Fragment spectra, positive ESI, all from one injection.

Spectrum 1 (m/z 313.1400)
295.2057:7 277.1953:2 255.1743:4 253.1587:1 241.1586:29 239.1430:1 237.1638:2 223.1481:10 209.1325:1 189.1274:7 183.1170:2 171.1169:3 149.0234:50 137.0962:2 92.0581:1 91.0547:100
Fragments with one fitting formula: 91.0547 C7H7+. Tentative formulas, best first: C14H21N2O6+, score 0.27. Elutes at 33.4 min.

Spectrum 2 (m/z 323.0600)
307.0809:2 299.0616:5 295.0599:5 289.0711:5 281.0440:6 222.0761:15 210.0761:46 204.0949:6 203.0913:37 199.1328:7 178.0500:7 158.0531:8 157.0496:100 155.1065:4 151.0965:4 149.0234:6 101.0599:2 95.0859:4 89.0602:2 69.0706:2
Tentative formulas, best first: C10H12N4NaO7+, score 0.50. If right, neutral C10H12N4O7, [M+Na]+. Under C10H12N4NaO7+: peaks explained: 178.0500 C9H8NO3+, 149.0234 C8H5O3+. Elutes at 33.4 min.

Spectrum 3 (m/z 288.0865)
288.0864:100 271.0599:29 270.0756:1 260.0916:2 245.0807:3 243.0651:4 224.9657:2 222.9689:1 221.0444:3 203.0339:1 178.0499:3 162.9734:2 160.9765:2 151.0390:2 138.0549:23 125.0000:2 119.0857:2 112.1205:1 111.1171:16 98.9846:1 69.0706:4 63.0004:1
Ion formula probably C15H14NO5+. Elutes at 33.6 min.
Peaks:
  69.0706: C5H9+
  119.0857: C9H11+ (loss of C6H3NO5)
  138.0549: C7H8NO2+ (loss of C8H6O3)
  151.0390: C8H7O3+ (loss of C7H7NO2)
  178.0499: C9H8NO3+ (loss of C6H6O2)
  221.0444: C11H9O5+ (loss of C4H5N)
  243.0651: C14H11O4+ (loss of CH3NO)
  245.0807: C14H13O4+ (loss of HNCO)
  260.0916: C14H14NO4+ (loss of CO)
  271.0599: C15H11O5+ (loss of NH3)
  288.0864: C15H14NO5+ (precursor)

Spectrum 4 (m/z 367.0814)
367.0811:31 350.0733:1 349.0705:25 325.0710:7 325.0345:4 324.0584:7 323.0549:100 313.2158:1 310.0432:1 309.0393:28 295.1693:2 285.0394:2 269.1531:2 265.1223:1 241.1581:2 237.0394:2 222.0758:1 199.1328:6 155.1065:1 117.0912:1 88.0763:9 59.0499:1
Likely formula C20H14O7 ([M+H]+, ion C20H15O7+). Elutes at 33.8 min.
Candidates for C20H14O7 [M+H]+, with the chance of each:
  CC12CC=CC(O1)c1c(cc3c(c1O)C(=O)c1c(O)cc(O)cc1C3=O)O2 (0.20)
  other (0.80)
Peaks:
  309.0393: C17H9O6+ (loss of C3H6O)
  323.0549: C18H11O6+ (loss of C2H4O)
  325.0345: C17H9O7+ (loss of C3H6)
  325.0710: C18H13O6+ (loss of C2H2O)
  349.0705: C20H13O6+ (loss of H2O)
  367.0811: C20H15O7+ (precursor)

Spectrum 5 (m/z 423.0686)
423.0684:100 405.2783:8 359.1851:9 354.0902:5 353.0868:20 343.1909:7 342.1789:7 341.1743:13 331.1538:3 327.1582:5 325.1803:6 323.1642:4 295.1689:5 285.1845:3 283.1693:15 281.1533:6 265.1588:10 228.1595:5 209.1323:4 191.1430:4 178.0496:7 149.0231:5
The ion is C20H16NaO9+. Another ion of the same compound would help confirm this. Elutes at 33.8 min.

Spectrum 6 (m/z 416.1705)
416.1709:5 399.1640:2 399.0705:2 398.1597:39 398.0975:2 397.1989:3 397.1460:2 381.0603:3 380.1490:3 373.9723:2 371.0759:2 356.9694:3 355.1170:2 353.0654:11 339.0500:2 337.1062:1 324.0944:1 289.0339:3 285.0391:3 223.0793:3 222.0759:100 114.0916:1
Ion formula probably C22H26NO7+. Elutes at 33.8 min.
Peaks:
  222.0759: C11H12NO4+ (loss of C11H14O3)
  398.1597: C22H24NO6+ (loss of H2O)
  416.1709: C22H26NO7+ (precursor)

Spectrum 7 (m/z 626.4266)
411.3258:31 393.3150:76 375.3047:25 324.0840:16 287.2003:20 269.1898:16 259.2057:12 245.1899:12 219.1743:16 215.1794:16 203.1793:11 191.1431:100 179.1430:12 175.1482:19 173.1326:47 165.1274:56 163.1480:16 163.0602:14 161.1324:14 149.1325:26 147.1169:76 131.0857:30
Likely formula C34H56O9 ([M+NH4]+, ion C34H60NO9+). Elutes at 33.9 min.
Peaks:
  131.0857: C10H11+
  147.1169: C11H15+
  149.1325: C11H17+
  161.1324: C12H17+
  163.0602: C6H11O5+
  163.1480: C12H19+
  165.1274: C11H17O+
  173.1326: C13H17+
  175.1482: C13H19+
  179.1430: C12H19O+
  191.1431: C13H19O+
  203.1793: C15H23+
  215.1794: C16H23+
  219.1743: C15H23O+
  245.1899: C17H25O+
  259.2057: C18H27O+
  269.1898: C19H25O+
  287.2003: C19H27O2+
  324.0840: C15H16O8+•

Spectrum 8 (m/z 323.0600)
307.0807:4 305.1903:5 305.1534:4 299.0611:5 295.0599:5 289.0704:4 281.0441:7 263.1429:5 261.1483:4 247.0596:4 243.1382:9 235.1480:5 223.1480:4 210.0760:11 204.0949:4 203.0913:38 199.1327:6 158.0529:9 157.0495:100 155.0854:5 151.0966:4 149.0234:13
Fragments with one fitting formula: 155.0854 C12H11+. Tentative formulas, best first: C10H12N4NaO7+, score 0.30; C11H15O11+, score 0.09. Elutes at 33.9 min.

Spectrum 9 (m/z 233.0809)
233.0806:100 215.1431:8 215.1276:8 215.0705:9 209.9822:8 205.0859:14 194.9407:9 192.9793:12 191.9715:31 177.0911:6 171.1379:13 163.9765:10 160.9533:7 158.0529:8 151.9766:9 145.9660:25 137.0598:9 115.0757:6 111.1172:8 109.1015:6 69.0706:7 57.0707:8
Ion formula probably C13H13O4+. Elutes at 33.9 min.

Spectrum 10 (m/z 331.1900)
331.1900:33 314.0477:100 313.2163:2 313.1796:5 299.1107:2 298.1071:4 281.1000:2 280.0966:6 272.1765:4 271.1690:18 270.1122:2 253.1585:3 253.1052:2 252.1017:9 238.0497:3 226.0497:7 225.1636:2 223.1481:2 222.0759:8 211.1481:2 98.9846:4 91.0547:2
Ion formula probably C20H27O4+. Another ion of the same compound would help confirm this. Much of the strong signal is not assigned to this ion. Elutes at 34.0 min.

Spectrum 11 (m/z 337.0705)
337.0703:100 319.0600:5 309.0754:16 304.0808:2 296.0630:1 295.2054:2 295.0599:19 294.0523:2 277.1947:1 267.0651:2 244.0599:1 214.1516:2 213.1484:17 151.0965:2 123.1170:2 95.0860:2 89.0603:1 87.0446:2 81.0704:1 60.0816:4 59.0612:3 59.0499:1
Likely formula C19H12O6 ([M+H]+, ion C19H13O6+). Elutes at 34.0 min.
Peaks:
  267.0651: C16H11O4+ (loss of C3H2O2)
  295.0599: C17H11O5+ (loss of C2H2O)
  309.0754: C18H13O5+ (loss of CO)
  319.0600: C19H11O5+ (loss of H2O)
  337.0703: C19H13O6+ (precursor)

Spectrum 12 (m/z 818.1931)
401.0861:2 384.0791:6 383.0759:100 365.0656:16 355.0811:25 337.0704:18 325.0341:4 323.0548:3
Likely formula C20H16O9 ([2M+NH4]+, ion C40H36NO18+). Another ion of the same compound would help confirm this. Elutes at 34.1 min.
Peaks:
  325.0341: C17H9O7+
  337.0704: C19H13O6+
  355.0811: C19H15O7+
  365.0656: C20H13O7+
  383.0759: C20H15O8+

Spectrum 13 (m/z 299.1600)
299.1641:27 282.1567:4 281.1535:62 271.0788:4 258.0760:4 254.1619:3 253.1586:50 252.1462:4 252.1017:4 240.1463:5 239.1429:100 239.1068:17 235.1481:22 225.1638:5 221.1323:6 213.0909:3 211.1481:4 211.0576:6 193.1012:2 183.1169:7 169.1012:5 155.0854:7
Unassigned. Elutes at 34.1 min.

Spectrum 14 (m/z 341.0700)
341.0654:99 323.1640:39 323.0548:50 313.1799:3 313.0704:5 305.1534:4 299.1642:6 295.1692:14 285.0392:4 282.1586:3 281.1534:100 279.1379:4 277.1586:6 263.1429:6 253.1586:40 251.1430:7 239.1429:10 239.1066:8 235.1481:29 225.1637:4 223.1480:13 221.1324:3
Probably not a sample metabolite as such: calcium adduct ion, CaC14H20NO4Cl+. Elutes at 34.2 min.

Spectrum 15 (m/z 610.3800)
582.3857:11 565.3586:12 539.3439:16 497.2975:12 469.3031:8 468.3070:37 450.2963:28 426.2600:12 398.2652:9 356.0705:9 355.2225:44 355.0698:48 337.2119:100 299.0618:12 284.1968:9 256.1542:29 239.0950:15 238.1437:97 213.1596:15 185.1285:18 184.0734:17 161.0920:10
Neutral losses: CO to 582.3857, CH3NO to 565.3586. Fragments with one fitting formula: 161.0920 C6H13N2O3+. Elutes at 34.3 min.

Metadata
Organism: Aspergillus nidulans
Instrument: Q Exactive
Preparation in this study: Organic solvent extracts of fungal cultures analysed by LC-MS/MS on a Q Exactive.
This injection: genotype: wild type; strain: FGSC A4; extract: organic solvent extract
Project: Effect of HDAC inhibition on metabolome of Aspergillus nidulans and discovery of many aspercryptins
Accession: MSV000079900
